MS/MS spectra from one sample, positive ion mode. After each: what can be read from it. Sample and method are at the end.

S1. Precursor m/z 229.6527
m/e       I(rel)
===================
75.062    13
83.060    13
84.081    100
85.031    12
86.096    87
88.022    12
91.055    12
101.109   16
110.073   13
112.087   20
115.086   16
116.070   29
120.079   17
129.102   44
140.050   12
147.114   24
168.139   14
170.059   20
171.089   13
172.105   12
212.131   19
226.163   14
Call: Unassigned. RT = 1.5 min

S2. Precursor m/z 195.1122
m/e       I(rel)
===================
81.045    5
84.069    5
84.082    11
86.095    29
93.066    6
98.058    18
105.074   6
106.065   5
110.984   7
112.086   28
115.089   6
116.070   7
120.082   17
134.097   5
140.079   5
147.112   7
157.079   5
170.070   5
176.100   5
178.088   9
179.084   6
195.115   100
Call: Ion formula C10H15N2O2+; adduct and structure open. This scan alone may not settle the call. RT = 1.5 min

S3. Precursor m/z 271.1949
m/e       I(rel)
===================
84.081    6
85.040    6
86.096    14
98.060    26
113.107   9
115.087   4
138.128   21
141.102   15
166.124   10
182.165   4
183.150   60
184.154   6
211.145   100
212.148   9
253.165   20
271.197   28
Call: Fragments with one fitting formula: 138.128 C9H16N+, 113.107 C6H13N2+, 86.096 C5H12N+, 84.081 C5H10N+. RT = 1.5 min

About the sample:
Species: Eggerthella lenta
MS platform: maXis
Study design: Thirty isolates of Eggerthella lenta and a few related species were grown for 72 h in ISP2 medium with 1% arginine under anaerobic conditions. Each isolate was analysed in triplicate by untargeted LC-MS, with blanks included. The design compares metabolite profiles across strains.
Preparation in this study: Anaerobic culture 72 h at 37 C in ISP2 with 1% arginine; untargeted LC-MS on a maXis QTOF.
Strain: 22C
Time: 72 h
Method: maXis
Setting: anaerobic, 37 C
Medium: ISP2 with 1% arginine
Dataset: UCSF E lenta cultures of 30 isolates
